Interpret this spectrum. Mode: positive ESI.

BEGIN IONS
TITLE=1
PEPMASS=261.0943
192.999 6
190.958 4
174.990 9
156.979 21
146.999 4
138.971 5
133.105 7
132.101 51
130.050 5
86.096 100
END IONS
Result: By mass alone: 86.096 C5H12N+. Commonly read as 86.096 (leucine or isoleucine immonium), though other structures fit. RT 0.5 min.

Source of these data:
Sample origin: Acinonyx jubatus
Acquired on: maXis
Health: healthy
Material: feces
Method: C18 positive ESI maXis
Time: Day 7
Treatment: diet change to new meat diet
Data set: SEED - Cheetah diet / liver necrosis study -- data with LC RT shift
